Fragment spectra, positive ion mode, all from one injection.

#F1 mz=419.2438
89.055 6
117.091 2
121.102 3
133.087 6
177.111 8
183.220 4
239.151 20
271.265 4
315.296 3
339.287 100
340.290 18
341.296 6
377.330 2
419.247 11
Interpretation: Best ion formula, uncertain: C19H40NaO6S+. A better scan would help confirm this. Confidence 0.66. Retention time: 7.0 min.
Peak formulas, by exact mass: m/z 419.247 precursor | m/z 339.287 C19H40NaO3+ loss of SO3 | m/z 177.111 C8H17O4+ | m/z 133.087 C6H13O3+
Structure candidates for C19H40O6S [M+Na]+, most likely first: 4% 1,3-bis(6-methylheptoxy)propan-2-yl hydrogen sulfate, CC(C)CCCCCOCC(COCCCCCC(C)C)OS(=O)(=O)O | 3% 1,3-bis(2-ethylhexoxy)propan-2-yl hydrogen sulfate, CCCCC(CC)COCC(COCC(CC)CCCC)OS(=O)(=O)O | 3% 2,3-bis(2-ethylhexoxy)propyl hydrogen sulfate, CCCCC(CC)COCC(COS(=O)(=O)O)OCC(CC)CCCC | 90% not listed

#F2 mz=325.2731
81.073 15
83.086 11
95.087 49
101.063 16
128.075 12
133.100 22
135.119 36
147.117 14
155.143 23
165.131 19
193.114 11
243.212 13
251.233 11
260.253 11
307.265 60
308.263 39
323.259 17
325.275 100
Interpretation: Best ion formula, uncertain: C20H37O3+. Retention time: 7.0 min.

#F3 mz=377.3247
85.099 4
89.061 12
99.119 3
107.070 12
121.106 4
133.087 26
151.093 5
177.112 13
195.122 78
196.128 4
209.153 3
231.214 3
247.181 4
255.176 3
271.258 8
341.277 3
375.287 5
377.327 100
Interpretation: C21H45O5+; most likely C21H44O5 as [M+H]+. No structure assigned. A better scan would help confirm this. Confidence 0.88. Retention time: 7.1 min.
Peak formulas, by exact mass: m/z 377.327 precursor | m/z 195.122 C8H19O5+ | m/z 107.070 C4H11O3+
Structure candidates for C21H44O5 [M+H]+, most likely first: 30% 2-[2-[2-(2-tridecoxyethoxy)ethoxy]ethoxy]ethanol, CCCCCCCCCCCCCOCCOCCOCCOCCO | 7% 2-[2-[2-(2-tridecan-6-yloxyethoxy)ethoxy]ethoxy]ethanol, CCCCCCCC(CCCCC)OCCOCCOCCOCCO | 5% 2-[2-[2-(2-tridecan-7-yloxyethoxy)ethoxy]ethoxy]ethanol, CCCCCCC(CCCCCC)OCCOCCOCCOCCO | 5% 1-[2-[2-[2-(2-hexoxyethoxy)ethoxy]ethoxy]ethoxy]heptane, CCCCCCCOCCOCCOCCOCCOCCCCCC | 4% 2-[2-[2-(2-tridecan-5-yloxyethoxy)ethoxy]ethoxy]ethanol, CCCCCCCCC(CCCC)OCCOCCOCCOCCO | 49% not listed

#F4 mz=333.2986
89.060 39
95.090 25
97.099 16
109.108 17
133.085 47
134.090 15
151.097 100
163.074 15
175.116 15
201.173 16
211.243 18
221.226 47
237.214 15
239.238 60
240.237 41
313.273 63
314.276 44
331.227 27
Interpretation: Formula candidates: C19H41O4+ (53% of fragment height). The first would be C19H40O4 as [M+H]+. Under C19H41O4+: assigned ions: 239.238 C16H31O+, 221.226 C16H29+, 211.243 C15H31+, 151.097 C6H15O4+. Retention time: 7.1 min.

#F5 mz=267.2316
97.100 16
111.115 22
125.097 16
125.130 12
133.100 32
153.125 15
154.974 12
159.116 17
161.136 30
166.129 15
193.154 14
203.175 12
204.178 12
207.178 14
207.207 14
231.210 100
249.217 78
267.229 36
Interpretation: Tentatively the lipid FA 17:2 (C17H30O2, [M+H]+). Retention time: 7.1 min.

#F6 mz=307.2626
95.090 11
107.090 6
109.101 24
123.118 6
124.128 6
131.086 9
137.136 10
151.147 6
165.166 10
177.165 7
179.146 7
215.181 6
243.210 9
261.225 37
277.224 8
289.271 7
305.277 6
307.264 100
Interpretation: Composition C20H35O2+; not identified further. Retention time: 7.1 min.

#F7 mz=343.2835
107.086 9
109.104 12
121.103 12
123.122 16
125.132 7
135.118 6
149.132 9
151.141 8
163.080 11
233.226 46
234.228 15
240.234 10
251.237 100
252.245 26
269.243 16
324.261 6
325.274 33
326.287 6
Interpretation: Probably MG 17:1, C20H38O4, as [M+H]+. A better scan would help confirm this. Confidence 0.70. Retention time: 7.1 min.
Peak formulas, by exact mass: m/z 325.274 C20H37O3+ loss of H2O | m/z 251.237 C17H31O+ loss of C3H8O3 | m/z 233.226 C17H29+ | m/z 149.132 C11H17+ | m/z 125.132 C9H17+ | m/z 107.086 C8H11+

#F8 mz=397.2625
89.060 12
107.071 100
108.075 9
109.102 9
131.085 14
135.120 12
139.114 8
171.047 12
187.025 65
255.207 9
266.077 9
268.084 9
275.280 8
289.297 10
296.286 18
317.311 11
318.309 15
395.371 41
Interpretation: By mass alone: 131.085 C10H11+, 109.102 C8H13+, 89.060 C4H9O2+. Retention time: 7.1 min.

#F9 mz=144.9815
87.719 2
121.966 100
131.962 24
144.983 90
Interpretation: Likely inorganic or metal-containing ion. Confidence 0.80. Retention time: 7.1 min.

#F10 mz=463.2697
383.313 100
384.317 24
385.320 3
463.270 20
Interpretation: Likely 2-[2-(2-pentadecoxyethoxy)ethoxy]ethyl hydrogen sulfate, CCCCCCCCCCCCCCCOCCOCCOCCOS(=O)(=O)O or a close isomer (C21H44O7S, [M+Na]+). Likely class: Organic sulfuric acids and derivatives. Confidence 0.71. Retention time: 7.2 min.
Peak formulas, by exact mass: m/z 463.270 precursor | m/z 383.313 C21H44NaO4+ loss of SO3
Structure candidates for C21H44O7S [M+Na]+, most likely first: 71% 2-[2-(2-pentadecoxyethoxy)ethoxy]ethyl hydrogen sulfate, CCCCCCCCCCCCCCCOCCOCCOCCOS(=O)(=O)O | 29% not listed

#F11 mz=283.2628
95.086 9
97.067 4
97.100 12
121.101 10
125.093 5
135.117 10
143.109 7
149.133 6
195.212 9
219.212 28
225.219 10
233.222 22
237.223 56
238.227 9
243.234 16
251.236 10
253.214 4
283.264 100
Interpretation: C18H35O2+; most likely C18H34O2 as [M+H]+. No structure assigned. Confidence 0.81. Retention time: 7.2 min.
Peak formulas, by exact mass: m/z 283.264 precursor | m/z 253.214 C16H29O2+ loss of C2H6 | m/z 251.236 C17H31O+ loss of CH4O | m/z 237.223 C16H29O+ loss of C2H6O | m/z 219.212 C16H27+ loss of C2H8O2 | m/z 195.212 C14H27+ loss of C4H8O2 | m/z 149.133 C11H17+ | m/z 135.117 C10H15+ | m/z 121.101 C9H13+ | m/z 95.086 C7H11+

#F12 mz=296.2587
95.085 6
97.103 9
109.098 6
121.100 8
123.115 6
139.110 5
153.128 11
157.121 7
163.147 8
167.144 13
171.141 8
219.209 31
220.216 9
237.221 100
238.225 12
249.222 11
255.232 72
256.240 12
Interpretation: Best ion formula, uncertain: C18H34NO2+. A better scan would help confirm this. Confidence 0.88. Retention time: 7.2 min.
Peak formulas, by exact mass: m/z 255.232 C16H31O2+ loss of C2H3N | m/z 249.222 C17H29O+ loss of CH5NO | m/z 237.221 C16H29O+ loss of C2H5NO | m/z 219.209 C16H27+ loss of C2H7NO2 | m/z 163.147 C12H19+ | m/z 157.121 C9H17O2+ | m/z 153.128 C10H17O+ | m/z 139.110 C9H15O+ | m/z 121.100 C9H13+ | m/z 95.085 C7H11+

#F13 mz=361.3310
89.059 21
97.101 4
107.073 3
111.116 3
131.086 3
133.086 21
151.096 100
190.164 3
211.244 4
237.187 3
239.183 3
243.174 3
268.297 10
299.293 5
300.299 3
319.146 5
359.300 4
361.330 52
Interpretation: Tentatively 2-[2-(2-pentadecoxyethoxy)ethoxy]ethanol, CCCCCCCCCCCCCCCOCCOCCOCCO or a related isomer (C21H44O4, [M+H]+). Likely class: Organooxygen compounds. Confidence 0.64. Retention time: 7.2 min.
Peak formulas, by exact mass: m/z 361.330 precursor | m/z 299.293 C19H39O2+ loss of C2H6O2 | m/z 151.096 C6H15O4+
Structure candidates for C21H44O4 [M+H]+, most likely first: 64% 2-[2-(2-pentadecoxyethoxy)ethoxy]ethanol, CCCCCCCCCCCCCCCOCCOCCOCCO | 36% not listed

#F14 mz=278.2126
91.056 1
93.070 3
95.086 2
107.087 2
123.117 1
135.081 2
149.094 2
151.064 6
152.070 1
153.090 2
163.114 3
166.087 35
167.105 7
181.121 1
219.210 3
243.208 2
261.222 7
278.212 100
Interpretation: Composition C17H28NO2+; not identified further. A better scan would help confirm this. Retention time: 7.2 min.

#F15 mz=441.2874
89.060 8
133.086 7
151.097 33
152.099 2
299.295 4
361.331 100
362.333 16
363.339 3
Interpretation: Tentatively 2-[2-(2-pentadecoxyethoxy)ethoxy]ethyl hydrogen sulfate, CCCCCCCCCCCCCCCOCCOCCOCCOS(=O)(=O)O or a related isomer (C21H44O7S, [M+H]+). Likely class: Organic sulfuric acids and derivatives. Confidence 0.63. Retention time: 7.2 min.
Peak formulas, by exact mass: m/z 361.331 C21H45O4+ loss of SO3 | m/z 299.295 C19H39O2+ | m/z 151.097 C6H15O4+ | m/z 133.086 C6H13O3+ | m/z 89.060 C4H9O2+
Structure candidates for C21H44O7S [M+H]+, most likely first: 63% 2-[2-(2-pentadecoxyethoxy)ethoxy]ethyl hydrogen sulfate, CCCCCCCCCCCCCCCOCCOCCOCCOS(=O)(=O)O | 37% not listed

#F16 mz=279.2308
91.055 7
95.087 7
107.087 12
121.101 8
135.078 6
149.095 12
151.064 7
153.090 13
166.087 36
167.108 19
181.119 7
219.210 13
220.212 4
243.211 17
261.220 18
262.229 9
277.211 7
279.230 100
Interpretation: Composition C18H31O2+; not identified further. A better scan would help confirm this. Confidence 0.96. Retention time: 7.2 min.
Peak formulas, by exact mass: m/z 279.230 precursor | m/z 261.220 C18H29O+ loss of H2O | m/z 243.211 C18H27+ loss of 2 H2O | m/z 219.210 C16H27+ loss of C2H4O2 | m/z 153.090 C9H13O2+ | m/z 149.095 C10H13O+ | m/z 121.101 C9H13+ | m/z 107.087 C8H11+ | m/z 91.055 C7H7+

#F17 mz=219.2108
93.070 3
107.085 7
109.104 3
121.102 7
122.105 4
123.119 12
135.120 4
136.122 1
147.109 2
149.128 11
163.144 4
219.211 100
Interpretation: Composition C16H27+; not identified further. A better scan would help confirm this. Retention time: 7.3 min.

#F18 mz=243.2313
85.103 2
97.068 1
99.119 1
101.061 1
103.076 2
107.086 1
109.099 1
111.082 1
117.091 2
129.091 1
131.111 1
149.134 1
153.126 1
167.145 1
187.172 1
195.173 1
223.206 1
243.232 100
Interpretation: C15H31O2+; most likely C15H30O2 as [M+H]+. No structure assigned. Retention time: 7.3 min.

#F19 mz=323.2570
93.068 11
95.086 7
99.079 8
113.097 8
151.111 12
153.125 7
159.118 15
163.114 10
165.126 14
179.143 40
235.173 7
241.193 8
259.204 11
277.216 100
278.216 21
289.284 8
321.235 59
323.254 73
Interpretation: Precursor loses C2H6O to 277.216. By mass alone: 113.097 C7H13O+, 95.086 C7H11+. Retention time: 7.3 min.

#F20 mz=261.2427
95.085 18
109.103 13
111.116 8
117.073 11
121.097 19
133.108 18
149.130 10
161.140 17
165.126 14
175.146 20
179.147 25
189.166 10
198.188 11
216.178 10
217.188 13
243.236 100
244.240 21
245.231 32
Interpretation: Best ion formula, uncertain: C15H33O3+. A better scan would help confirm this. Some main peaks are unassigned, so the spectrum may be mixed. Retention time: 7.3 min.

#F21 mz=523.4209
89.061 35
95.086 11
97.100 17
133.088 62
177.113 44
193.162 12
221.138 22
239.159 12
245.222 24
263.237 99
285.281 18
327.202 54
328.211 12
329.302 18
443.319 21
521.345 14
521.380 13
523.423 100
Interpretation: Best ion formula, uncertain: C28H59O8+. A better scan would help confirm this. Retention time: 7.4 min.

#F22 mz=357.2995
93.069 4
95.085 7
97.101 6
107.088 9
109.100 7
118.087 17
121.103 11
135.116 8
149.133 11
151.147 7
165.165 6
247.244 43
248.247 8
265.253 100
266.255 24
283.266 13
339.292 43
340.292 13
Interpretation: Composition C21H41O4+; not identified further. A better scan would help confirm this. Retention time: 7.4 min.

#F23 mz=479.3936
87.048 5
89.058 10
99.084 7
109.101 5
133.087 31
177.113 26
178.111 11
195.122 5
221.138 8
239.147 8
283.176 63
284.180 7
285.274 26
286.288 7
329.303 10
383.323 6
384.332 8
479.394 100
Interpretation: C26H55O7+; most likely C26H54O7 as [M+H]+. No structure assigned. A better scan would help confirm this. Confidence 0.72. Retention time: 7.4 min.
Peak formulas, by exact mass: m/z 479.394 precursor | m/z 329.303 C20H41O3+ | m/z 283.176 C12H27O7+ | m/z 239.147 C10H23O6+ | m/z 195.122 C8H19O5+ | m/z 109.101 C8H13+
Structure candidates for C26H54O7 [M+H]+, most likely first: 31% 3,6,9,12,15,18-Hexaoxadotriacontan-1-ol, CCCCCCCCCCCCCCOCCOCCOCCOCCOCCOCCO | 5% CCCCCCCCCCOCCOCCOCCOCCOCCOCCCCCCO | 4% CCCCCCCCOCCOCCOCCOCCOCCOCCOCCCCCC | 3% CCCCCCCOCCOCCOCCOCCOCCOCCOCCCCCCC | 57% not listed

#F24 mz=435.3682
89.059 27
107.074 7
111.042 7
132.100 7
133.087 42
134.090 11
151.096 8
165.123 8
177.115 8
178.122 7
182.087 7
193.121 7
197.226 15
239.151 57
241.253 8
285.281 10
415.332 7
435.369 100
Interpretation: C24H51O6+; most likely C24H50O6 as [M+H]+. No structure assigned. Retention time: 7.4 min.

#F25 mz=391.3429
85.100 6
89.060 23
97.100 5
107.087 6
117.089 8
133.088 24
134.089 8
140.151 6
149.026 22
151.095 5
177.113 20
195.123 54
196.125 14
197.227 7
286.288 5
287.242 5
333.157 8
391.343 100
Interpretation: Best ion formula, uncertain: C22H47O5+. Confidence 0.67. Retention time: 7.4 min.
Peak formulas, by exact mass: m/z 391.343 precursor | m/z 197.227 C14H29+ | m/z 195.123 C8H19O5+ | m/z 151.095 C6H15O4+ | m/z 97.100 C7H13+
Structure candidates for C22H46O5 [M+H]+, most likely first: 30% 2-[2-[2-(2-tetradecoxyethoxy)ethoxy]ethoxy]ethanol, CCCCCCCCCCCCCCOCCOCCOCCOCCO | 5% 2-[2-[2-(2-tetradecan-6-yloxyethoxy)ethoxy]ethoxy]ethanol, CCCCCCCCC(CCCCC)OCCOCCOCCOCCO | 4% 1-[2-[2-[2-(2-heptoxyethoxy)ethoxy]ethoxy]ethoxy]heptane, CCCCCCCOCCOCCOCCOCCOCCCCCCC | 4% 1-[2-[2-[2-(2-hexoxyethoxy)ethoxy]ethoxy]ethoxy]octane, CCCCCCCCOCCOCCOCCOCCOCCCCCC | 57% not listed

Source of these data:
Species: Homo sapiens
Mass spectrometer: maXis
Preparation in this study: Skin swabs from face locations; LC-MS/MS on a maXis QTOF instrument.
Treatment: Colgate facial cleanser
Time: day 14, 0 hours after use
Material: facial skin swab
Dataset: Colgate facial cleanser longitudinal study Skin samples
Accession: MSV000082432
